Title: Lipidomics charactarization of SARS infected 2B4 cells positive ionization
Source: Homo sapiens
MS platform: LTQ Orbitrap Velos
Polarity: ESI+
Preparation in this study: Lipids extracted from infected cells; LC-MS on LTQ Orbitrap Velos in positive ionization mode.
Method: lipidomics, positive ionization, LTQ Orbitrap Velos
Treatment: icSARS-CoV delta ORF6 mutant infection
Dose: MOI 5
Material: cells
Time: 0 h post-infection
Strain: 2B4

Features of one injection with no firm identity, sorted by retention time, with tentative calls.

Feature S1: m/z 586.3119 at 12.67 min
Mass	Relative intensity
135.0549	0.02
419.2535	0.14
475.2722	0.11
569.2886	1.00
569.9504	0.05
Composition C36H44NO6+; not identified further. A better scan would help confirm this.

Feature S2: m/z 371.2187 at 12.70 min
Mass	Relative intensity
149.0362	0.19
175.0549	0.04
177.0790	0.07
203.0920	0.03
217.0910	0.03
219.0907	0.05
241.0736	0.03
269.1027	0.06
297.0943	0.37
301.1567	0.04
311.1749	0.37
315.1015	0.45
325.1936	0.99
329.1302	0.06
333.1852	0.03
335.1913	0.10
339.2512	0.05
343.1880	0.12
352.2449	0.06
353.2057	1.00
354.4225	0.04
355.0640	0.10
Best ion formula, uncertain: C23H31O4+. Some main peaks are unassigned, so the spectrum may be mixed.

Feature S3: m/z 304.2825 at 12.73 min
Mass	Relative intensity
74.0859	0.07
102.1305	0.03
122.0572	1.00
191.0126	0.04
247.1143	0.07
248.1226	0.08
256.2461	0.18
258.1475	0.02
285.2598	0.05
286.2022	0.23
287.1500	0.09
Best ion formula, uncertain: C17H38NO3+. A better scan would help confirm this. Some main peaks are unassigned, so the spectrum may be mixed.

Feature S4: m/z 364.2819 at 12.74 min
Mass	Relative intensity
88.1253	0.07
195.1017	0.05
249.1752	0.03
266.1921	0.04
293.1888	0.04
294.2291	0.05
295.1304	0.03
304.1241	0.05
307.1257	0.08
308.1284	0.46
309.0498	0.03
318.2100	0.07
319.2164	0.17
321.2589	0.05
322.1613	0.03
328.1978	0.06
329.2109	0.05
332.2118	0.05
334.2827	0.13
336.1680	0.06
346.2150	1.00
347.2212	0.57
Best ion formula, uncertain: C22H38NO3+. Some main peaks are unassigned, so the spectrum may be mixed.

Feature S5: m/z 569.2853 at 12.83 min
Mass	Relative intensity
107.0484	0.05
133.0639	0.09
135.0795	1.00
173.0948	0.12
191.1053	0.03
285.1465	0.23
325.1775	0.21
[M+H]+ of C36H40O6; a weak lead is CC(C)(c1ccc(O)cc1)c1ccc(OCC(O)COc2ccc(C(C)(C)c3ccc(OCC4CO4)cc3)cc2)cc1 or something close to it. Likely class: Benzene and substituted derivatives.
Peaks:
m/z 107.0484 C7H7O+
m/z 133.0639 C9H9O+
m/z 135.0795 C9H11O+
m/z 173.0948 C12H13O+
m/z 285.1465 C18H21O3+
m/z 325.1775 C21H25O3+
Structure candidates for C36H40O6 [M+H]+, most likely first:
CC1(C)c2ccc(cc2)OCC(O)COc2ccc(cc2)C(C)(C)c2ccc(cc2)OCC(O)COc2ccc1cc2 0.30
CC(C)(c1ccc(O)cc1)c1ccc(OCC(O)COc2ccc(C(C)(C)c3ccc(OCC4CO4)cc3)cc2)cc1 0.25
none of these 0.45

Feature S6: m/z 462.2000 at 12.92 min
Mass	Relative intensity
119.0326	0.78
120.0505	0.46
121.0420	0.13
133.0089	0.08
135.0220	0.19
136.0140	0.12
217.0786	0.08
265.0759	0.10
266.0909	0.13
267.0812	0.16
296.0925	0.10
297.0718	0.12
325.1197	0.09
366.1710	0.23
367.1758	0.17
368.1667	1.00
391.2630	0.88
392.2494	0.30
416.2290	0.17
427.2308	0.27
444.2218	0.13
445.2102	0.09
Best ion formula, uncertain: C26H28N3O5+. A better scan would help confirm this.

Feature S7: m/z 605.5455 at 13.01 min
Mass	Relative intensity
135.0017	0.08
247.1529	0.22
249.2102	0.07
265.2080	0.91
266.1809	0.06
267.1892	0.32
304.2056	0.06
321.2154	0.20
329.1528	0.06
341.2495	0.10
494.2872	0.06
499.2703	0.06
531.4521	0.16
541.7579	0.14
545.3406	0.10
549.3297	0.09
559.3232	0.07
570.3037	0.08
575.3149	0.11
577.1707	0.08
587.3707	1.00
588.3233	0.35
Composition C39H73O4+; not identified further. A better scan would help confirm this.

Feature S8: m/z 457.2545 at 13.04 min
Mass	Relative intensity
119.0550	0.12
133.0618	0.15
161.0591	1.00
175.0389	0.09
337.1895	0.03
Best ion formula, uncertain: C27H37O6+.
Peaks:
m/z 161.0591 C10H9O2+
Structure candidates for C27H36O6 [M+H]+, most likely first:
COc1ccc(C=CC(=O)OC(COc2ccc(OC)cc2C(C)(C)C)COC(C)C)cc1 0.11
none of these 0.89

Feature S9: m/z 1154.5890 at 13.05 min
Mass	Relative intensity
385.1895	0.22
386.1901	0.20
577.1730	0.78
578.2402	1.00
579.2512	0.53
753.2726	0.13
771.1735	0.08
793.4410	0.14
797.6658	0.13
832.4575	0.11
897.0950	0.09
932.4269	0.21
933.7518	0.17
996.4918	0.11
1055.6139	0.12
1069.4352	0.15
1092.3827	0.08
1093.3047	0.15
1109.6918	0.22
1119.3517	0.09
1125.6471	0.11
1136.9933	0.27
Best ion formula, uncertain: C72H84NO12+. Another ion of the same compound would help confirm this. Some main peaks are unassigned, so the spectrum may be mixed.

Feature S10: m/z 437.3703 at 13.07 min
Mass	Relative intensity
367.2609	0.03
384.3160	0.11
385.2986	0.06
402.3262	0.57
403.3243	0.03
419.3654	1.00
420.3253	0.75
Best ion formula, uncertain: C26H49N2O3+. A better scan would help confirm this.

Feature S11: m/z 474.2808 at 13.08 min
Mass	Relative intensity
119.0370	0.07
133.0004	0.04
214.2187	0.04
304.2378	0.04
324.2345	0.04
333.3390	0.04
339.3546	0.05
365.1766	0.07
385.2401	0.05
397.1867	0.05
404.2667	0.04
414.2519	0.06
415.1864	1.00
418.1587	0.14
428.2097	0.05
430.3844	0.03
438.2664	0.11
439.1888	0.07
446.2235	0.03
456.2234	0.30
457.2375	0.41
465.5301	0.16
Composition C27H40NO6+; not identified further. A better scan would help confirm this. Some main peaks are unassigned, so the spectrum may be mixed.

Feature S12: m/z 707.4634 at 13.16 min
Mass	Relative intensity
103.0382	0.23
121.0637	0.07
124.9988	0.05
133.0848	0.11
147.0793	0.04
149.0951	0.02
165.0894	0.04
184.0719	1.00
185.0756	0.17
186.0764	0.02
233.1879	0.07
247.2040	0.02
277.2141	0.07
By mass alone: 133.0848 C6H13O3+, 121.0637 C8H9O+, 103.0382 C4H7O3+. Formula: undetermined. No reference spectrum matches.

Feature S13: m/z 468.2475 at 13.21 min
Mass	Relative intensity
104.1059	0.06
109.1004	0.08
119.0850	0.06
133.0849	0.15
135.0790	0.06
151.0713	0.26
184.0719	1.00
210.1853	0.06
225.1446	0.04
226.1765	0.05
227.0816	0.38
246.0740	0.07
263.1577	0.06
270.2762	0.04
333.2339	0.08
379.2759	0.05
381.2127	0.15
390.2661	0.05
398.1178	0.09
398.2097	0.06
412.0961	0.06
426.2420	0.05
By mass alone: 133.0849 C6H13O3+, 119.0850 C9H11+, 109.1004 C8H13+, 104.1059 C5H14NO+. Formula: undetermined. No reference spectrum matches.

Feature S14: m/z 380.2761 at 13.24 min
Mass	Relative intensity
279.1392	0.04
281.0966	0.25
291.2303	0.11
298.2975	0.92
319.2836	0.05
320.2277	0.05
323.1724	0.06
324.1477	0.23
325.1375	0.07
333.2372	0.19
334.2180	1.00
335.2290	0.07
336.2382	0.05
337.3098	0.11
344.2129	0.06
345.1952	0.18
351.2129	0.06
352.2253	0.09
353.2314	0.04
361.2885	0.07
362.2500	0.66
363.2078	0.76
Best ion formula, uncertain: C22H38NO4+. Some main peaks are unassigned, so the spectrum may be mixed.

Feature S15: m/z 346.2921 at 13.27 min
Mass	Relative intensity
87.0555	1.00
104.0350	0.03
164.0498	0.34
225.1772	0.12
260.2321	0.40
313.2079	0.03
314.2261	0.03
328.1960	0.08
Composition C19H40NO4+; not identified further. A better scan would help confirm this. Some main peaks are unassigned, so the spectrum may be mixed.
